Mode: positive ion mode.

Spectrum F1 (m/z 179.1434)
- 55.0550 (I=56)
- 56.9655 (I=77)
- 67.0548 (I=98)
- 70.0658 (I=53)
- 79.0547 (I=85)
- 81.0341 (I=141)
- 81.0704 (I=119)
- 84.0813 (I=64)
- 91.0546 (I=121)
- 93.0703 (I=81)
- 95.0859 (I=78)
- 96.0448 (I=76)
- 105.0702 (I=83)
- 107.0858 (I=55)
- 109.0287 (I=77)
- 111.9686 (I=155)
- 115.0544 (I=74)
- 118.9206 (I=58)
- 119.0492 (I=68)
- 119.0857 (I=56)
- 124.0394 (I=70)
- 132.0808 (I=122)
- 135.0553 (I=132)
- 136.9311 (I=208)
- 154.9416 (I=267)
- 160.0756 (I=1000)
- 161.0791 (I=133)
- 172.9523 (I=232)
The ion is C12H19O+. A better scan would help confirm this. Some main peaks are unassigned, so the spectrum may be mixed. It comes off at 1.0 min.

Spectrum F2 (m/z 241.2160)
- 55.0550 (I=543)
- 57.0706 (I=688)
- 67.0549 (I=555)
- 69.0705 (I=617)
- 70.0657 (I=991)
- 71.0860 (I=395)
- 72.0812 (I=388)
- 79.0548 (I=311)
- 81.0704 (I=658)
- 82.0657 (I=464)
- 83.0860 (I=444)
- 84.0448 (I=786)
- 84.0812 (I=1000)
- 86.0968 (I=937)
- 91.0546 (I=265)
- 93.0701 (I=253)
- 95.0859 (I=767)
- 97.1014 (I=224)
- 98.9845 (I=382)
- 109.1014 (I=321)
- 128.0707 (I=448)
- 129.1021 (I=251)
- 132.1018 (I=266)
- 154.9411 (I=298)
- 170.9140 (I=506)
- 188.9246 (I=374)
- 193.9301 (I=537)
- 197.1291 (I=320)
Low-mass fragments fit 109.1014 C8H13+, 97.1014 C7H13+, 95.0859 C7H11+, 83.0860 C6H11+, 81.0704 C6H9+, 71.0860 C5H11+, 69.0705 C5H9+, 67.0549 C5H7+, 57.0706 C4H9+, 55.0550 C4H7+. No formula scored well. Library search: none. It comes off at 1.1 min.

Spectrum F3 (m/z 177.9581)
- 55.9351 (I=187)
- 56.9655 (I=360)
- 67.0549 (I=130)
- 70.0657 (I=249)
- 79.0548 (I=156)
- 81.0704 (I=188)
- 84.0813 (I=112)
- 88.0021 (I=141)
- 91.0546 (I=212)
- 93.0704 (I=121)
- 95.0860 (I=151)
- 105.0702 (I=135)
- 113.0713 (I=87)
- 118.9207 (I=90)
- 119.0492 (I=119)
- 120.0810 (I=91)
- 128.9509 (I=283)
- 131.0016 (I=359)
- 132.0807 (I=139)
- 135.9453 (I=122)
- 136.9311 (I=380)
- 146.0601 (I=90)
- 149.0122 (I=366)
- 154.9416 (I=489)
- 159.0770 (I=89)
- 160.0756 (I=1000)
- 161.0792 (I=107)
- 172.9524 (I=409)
No formula scored well. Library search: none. It comes off at 1.0 min.

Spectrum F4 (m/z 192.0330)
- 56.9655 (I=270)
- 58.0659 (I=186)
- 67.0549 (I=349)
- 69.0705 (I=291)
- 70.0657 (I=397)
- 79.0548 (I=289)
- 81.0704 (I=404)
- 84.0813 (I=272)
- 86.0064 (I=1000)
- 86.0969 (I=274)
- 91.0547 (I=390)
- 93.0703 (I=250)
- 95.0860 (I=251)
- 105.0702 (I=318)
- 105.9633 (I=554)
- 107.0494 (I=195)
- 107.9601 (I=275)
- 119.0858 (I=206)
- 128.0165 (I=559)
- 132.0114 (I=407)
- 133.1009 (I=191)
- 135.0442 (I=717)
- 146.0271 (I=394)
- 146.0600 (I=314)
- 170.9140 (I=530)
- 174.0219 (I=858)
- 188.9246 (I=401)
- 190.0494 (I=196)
Best ion formula, uncertain: C6H10NO4S+. Some main peaks are unassigned, so the spectrum may be mixed. It comes off at 1.0 min.

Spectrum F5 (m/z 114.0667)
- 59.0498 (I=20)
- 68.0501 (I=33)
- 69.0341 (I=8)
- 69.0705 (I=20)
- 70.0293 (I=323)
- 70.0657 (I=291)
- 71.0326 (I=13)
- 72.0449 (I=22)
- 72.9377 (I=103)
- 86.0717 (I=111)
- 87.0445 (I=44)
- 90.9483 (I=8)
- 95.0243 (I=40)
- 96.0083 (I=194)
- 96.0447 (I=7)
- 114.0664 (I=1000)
[M+H]+ of C4H7N3O; probably Creatinine, CN1CC(=O)NC1=N or a near isomer. It comes off at 1.1 min.

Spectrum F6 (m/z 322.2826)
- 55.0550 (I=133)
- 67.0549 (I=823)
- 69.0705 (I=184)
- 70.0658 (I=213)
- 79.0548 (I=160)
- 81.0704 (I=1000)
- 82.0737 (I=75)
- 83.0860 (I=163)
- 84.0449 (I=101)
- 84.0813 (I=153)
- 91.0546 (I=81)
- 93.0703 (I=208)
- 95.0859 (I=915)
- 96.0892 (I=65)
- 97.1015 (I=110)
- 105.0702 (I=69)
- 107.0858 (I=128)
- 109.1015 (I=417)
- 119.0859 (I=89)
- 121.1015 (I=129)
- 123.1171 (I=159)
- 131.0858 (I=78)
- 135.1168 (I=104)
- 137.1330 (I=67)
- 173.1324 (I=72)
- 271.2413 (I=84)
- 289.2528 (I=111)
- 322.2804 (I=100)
Low-mass fragments fit 121.1015 C9H13+, 119.0859 C9H11+, 109.1015 C8H13+, 107.0858 C8H11+, 105.0702 C8H9+, 97.1015 C7H13+, 95.0859 C7H11+, 93.0703 C7H9+, 91.0546 C7H7+, 84.0813 C5H10N+, 84.0449 C4H6NO+, 83.0860 C6H11+, 81.0704 C6H9+, 79.0548 C6H7+, 70.0658 C4H8N+, 69.0705 C5H9+, 67.0549 C5H7+, 55.0550 C4H7+. Often a marker: 84.0813 (lysine or pipecolate immonium), 70.0658 (proline immonium); isomers are possible. No formula scored well. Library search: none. It comes off at 1.1 min.

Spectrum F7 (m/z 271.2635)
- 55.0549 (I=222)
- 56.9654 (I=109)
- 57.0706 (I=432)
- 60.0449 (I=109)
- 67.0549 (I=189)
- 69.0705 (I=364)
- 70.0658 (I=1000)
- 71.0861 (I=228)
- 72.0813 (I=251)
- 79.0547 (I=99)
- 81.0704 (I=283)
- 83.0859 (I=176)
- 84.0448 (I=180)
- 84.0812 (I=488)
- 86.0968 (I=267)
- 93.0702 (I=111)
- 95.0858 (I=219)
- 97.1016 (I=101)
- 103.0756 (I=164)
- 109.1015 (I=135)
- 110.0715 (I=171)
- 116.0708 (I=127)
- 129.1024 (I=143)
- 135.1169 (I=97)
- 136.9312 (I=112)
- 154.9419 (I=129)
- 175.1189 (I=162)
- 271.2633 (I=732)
Low-mass fragments fit 97.1016 C7H13+, 83.0859 C6H11+, 71.0861 C5H11+, 70.0658 C4H8N+, 69.0705 C5H9+, 67.0549 C5H7+, 60.0449 C2H6NO+, 57.0706 C4H9+, 55.0549 C4H7+. Often a marker: 70.0658 (proline immonium); isomers are possible. No formula scored well. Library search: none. It comes off at 1.0 min.

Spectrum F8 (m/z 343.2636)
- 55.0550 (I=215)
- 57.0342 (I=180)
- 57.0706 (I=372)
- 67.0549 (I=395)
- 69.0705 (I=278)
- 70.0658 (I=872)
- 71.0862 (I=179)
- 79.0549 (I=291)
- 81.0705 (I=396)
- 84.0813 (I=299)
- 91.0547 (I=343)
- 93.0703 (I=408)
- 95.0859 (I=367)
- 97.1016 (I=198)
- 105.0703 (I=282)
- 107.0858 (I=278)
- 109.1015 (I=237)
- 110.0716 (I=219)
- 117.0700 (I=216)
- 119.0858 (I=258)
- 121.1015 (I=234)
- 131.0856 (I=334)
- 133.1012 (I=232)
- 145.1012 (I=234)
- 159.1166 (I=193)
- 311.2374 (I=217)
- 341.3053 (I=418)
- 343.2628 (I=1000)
Mass differences fit CH4O to 311.2374. Low-mass fragments fit 159.1166 C12H15+, 145.1012 C11H13+, 133.1012 C10H13+, 131.0856 C10H11+, 121.1015 C9H13+, 119.0858 C9H11+, 117.0700 C9H9+, 109.1015 C8H13+, 107.0858 C8H11+, 105.0703 C8H9+, 97.1016 C7H13+, 95.0859 C7H11+, 93.0703 C7H9+, 91.0547 C7H7+, 84.0813 C5H10N+, 81.0705 C6H9+, 79.0549 C6H7+, 71.0862 C5H11+, 70.0658 C4H8N+, 69.0705 C5H9+, 67.0549 C5H7+, 57.0706 C4H9+, 57.0342 C3H5O+, 55.0550 C4H7+. Often a marker: 91.0547 (benzyl or tropylium), 84.0813 (lysine or pipecolate immonium), 70.0658 (proline immonium); isomers are possible. No formula scored well. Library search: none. It comes off at 1.0 min.

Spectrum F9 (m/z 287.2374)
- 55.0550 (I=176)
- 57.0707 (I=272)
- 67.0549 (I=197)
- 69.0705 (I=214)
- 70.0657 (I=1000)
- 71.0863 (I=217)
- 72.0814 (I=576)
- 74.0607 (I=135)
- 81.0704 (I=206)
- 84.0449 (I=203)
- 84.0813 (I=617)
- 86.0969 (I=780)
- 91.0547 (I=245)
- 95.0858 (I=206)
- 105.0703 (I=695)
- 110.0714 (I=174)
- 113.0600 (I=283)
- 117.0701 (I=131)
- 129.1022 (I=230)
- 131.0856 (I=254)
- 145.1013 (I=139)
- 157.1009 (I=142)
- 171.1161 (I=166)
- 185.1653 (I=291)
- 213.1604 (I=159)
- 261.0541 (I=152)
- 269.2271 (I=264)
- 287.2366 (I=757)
Mass differences fit H2O to 269.2271. Low-mass fragments fit 157.1009 C12H13+, 145.1013 C11H13+, 131.0856 C10H11+, 117.0701 C9H9+, 105.0703 C8H9+, 95.0858 C7H11+, 91.0547 C7H7+, 86.0969 C5H12N+, 84.0813 C5H10N+, 84.0449 C4H6NO+, 81.0704 C6H9+, 74.0607 C3H8NO+, 72.0814 C4H10N+, 71.0863 C5H11+, 70.0657 C4H8N+, 69.0705 C5H9+, 67.0549 C5H7+, 57.0707 C4H9+, 55.0550 C4H7+. Often a marker: 91.0547 (benzyl or tropylium), 86.0969 (leucine or isoleucine immonium), 84.0813 (lysine or pipecolate immonium); isomers are possible. No formula scored well. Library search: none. It comes off at 1.0 min.

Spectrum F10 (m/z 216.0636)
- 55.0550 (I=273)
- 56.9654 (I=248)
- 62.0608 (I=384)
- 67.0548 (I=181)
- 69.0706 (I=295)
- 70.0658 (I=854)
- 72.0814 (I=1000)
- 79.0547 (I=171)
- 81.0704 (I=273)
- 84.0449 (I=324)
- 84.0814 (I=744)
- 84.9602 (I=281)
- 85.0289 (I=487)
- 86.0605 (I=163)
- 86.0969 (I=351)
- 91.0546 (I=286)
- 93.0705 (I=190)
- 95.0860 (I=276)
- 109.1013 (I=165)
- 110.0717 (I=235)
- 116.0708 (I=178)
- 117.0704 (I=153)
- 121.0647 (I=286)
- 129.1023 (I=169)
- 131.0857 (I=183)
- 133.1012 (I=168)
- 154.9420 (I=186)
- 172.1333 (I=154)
Tentatively glycerol-3-phosphoethanolamine, NCCOP(=O)(O)OCC(O)CO (C5H14NO6P, [M+H]+). This spectrum alone may not be enough to confirm it. It comes off at 1.0 min.
Assigned peaks: m/z 116.0708 C5H10NO2+ (loss of H5O4P); m/z 86.0969 C5H12N+; m/z 86.0605 C4H8NO+; m/z 85.0289 C4H5O2+; m/z 84.0814 C5H10N+; m/z 84.0449 C4H6NO+; m/z 72.0814 C4H10N+; m/z 70.0658 C4H8N+; m/z 69.0706 C5H9+; m/z 67.0548 C5H7+; m/z 62.0608 C2H8NO+; m/z 55.0550 C4H7+
Chance of each structure for C5H14NO6P [M+H]+: glycerol-3-phosphoethanolamine, NCCOP(=O)(O)OCC(O)CO: 52%; none of these: 48%

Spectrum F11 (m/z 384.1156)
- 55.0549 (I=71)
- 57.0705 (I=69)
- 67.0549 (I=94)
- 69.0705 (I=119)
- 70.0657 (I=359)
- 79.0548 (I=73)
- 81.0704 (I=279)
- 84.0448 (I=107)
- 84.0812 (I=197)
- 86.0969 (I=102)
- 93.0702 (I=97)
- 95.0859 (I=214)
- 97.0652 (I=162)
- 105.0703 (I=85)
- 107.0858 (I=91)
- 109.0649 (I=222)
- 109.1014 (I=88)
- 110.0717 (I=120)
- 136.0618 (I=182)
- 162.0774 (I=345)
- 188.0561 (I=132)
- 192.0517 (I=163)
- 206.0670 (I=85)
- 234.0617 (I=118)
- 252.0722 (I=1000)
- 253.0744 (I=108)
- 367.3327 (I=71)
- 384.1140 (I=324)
Likely S-N6-succinyladenosine, O=C(O)CC(Nc1ncnc2c1ncn2C1OC(CO)C(O)C1O)C(=O)O (C14H17N5O8, [M+H]+). It comes off at 1.1 min.
Assigned peaks: m/z 384.1140 C14H18N5O8+ (precursor); m/z 188.0561 C7H10NO5+; m/z 110.0717 C5H8N3+; m/z 109.1014 C8H13+; m/z 109.0649 C7H9O+; m/z 107.0858 C8H11+; m/z 105.0703 C8H9+; m/z 97.0652 C6H9O+; m/z 95.0859 C7H11+; m/z 93.0702 C7H9+; m/z 86.0969 C5H12N+; m/z 84.0812 C5H10N+; m/z 84.0448 C4H6NO+; m/z 81.0704 C6H9+; m/z 79.0548 C6H7+; m/z 70.0657 C4H8N+; m/z 69.0705 C5H9+; m/z 67.0549 C5H7+; m/z 57.0705 C4H9+; m/z 55.0549 C4H7+
Chance of each structure for C14H17N5O8 [M+H]+: S-N6-succinyladenosine, O=C(O)CC(Nc1ncnc2c1ncn2C1OC(CO)C(O)C1O)C(=O)O: 86%; none of these: 14%

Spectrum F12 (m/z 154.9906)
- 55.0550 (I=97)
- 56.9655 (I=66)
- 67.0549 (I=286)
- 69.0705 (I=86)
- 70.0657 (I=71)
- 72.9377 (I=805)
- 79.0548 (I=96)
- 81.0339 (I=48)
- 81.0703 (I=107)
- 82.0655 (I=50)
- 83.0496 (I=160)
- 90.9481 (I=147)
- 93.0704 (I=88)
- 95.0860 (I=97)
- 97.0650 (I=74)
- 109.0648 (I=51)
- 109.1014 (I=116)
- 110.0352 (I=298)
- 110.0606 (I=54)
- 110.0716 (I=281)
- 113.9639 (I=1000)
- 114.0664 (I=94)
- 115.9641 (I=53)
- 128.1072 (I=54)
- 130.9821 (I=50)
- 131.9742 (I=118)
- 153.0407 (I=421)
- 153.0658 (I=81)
Reads as iron adduct ion (FeC4H7N2O+). It comes off at 1.0 min.

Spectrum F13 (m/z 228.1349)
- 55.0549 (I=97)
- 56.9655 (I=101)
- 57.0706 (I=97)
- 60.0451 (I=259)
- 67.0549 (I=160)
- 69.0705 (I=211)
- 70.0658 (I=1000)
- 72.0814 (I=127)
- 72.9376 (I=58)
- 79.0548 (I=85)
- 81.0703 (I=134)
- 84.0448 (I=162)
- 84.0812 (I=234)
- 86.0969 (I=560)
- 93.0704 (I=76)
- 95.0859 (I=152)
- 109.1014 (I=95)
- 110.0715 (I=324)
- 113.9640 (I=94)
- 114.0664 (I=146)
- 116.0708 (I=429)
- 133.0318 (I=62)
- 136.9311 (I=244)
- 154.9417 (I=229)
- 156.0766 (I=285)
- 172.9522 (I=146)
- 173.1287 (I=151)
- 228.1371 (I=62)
Best ion formula, uncertain: C10H18N3O3+. This ion alone may not settle the call. It comes off at 1.0 min.
Assigned peaks: m/z 228.1371 C10H18N3O3+ (precursor); m/z 173.1287 C8H17N2O2+ (loss of C2HNO); m/z 156.0766 C6H10N3O2+ (loss of C4H8O); m/z 116.0708 C5H10NO2+; m/z 114.0664 C4H8N3O+; m/z 110.0715 C5H8N3+; m/z 109.1014 C8H13+; m/z 95.0859 C7H11+; m/z 93.0704 C7H9+; m/z 86.0969 C5H12N+; m/z 84.0812 C5H10N+; m/z 84.0448 C4H6NO+; m/z 81.0703 C6H9+; m/z 79.0548 C6H7+; m/z 72.0814 C4H10N+; m/z 70.0658 C4H8N+; m/z 69.0705 C5H9+; m/z 67.0549 C5H7+; m/z 60.0451 C2H6NO+; m/z 57.0706 C4H9+; m/z 55.0549 C4H7+

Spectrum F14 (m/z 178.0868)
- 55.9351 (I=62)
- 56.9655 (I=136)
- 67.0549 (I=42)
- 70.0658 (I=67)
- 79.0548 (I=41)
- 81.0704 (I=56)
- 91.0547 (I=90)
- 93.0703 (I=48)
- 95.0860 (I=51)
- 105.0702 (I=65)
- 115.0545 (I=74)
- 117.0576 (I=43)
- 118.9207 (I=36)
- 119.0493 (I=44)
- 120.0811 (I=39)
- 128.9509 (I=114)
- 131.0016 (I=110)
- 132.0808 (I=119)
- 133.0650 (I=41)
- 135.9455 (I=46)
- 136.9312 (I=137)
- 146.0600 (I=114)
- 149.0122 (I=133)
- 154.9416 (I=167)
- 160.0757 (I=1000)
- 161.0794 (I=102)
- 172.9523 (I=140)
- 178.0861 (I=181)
Likely 5-Hydroxytryptophol, OCCc1c[nH]c2ccc(O)cc12 (C10H11NO2, [M+H]+). Class: Indoles and derivatives. It comes off at 1.1 min.
Assigned peaks: m/z 178.0861 C10H12NO2+ (precursor); m/z 160.0757 C10H10NO+ (loss of H2O); m/z 146.0600 C9H8NO+ (loss of CH4O); m/z 133.0650 C9H9O+ (loss of CH3NO); m/z 132.0808 C9H10N+ (loss of CH2O2); m/z 119.0493 C8H7O+ (loss of C2H5NO); m/z 115.0545 C9H7+ (loss of CH5NO2); m/z 105.0702 C8H9+ (loss of C2H3NO2); m/z 95.0860 C7H11+ (loss of C3HNO2); m/z 93.0703 C7H9+ (loss of C3H3NO2); m/z 91.0547 C7H7+ (loss of C3H5NO2); m/z 81.0704 C6H9+ (loss of C4H3NO2); m/z 79.0548 C6H7+ (loss of C4H5NO2); m/z 70.0658 C4H8N+; m/z 67.0549 C5H7+
Chance of each structure for C10H11NO2 [M+H]+: 5-Hydroxytryptophol, OCCc1c[nH]c2ccc(O)cc12: 86%; none of these: 14%

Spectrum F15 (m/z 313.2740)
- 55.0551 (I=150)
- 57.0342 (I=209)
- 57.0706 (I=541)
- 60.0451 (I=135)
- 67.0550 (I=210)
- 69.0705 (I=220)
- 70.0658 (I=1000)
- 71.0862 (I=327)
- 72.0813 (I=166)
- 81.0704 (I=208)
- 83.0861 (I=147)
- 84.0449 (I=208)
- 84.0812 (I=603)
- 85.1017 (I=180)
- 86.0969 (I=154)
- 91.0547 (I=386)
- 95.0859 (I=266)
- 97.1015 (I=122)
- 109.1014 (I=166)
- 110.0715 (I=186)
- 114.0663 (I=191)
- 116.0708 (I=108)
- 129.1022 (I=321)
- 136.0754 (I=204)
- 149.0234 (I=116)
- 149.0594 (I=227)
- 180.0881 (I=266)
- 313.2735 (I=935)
Low-mass fragments fit 110.0715 C5H8N3+, 109.1014 C8H13+, 97.1015 C7H13+, 95.0859 C7H11+, 91.0547 C7H7+, 86.0969 C5H12N+, 85.1017 C6H13+, 84.0812 C5H10N+, 84.0449 C4H6NO+, 83.0861 C6H11+, 81.0704 C6H9+, 72.0813 C4H10N+, 71.0862 C5H11+, 70.0658 C4H8N+, 69.0705 C5H9+, 67.0550 C5H7+, 60.0451 C2H6NO+, 57.0706 C4H9+, 57.0342 C3H5O+, 55.0551 C4H7+. Often a marker: 110.0715 (histidine immonium), 91.0547 (benzyl or tropylium), 86.0969 (leucine or isoleucine immonium); isomers are possible. No formula scored well. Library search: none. It comes off at 1.0 min.

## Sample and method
Source: Mus musculus
Instrument: Q Exactive Plus
Material: large intestine tissue
Treatment: carnitine
Health: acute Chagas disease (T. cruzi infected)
Intestine segment position: C
Time: 10 days of treatment
Title: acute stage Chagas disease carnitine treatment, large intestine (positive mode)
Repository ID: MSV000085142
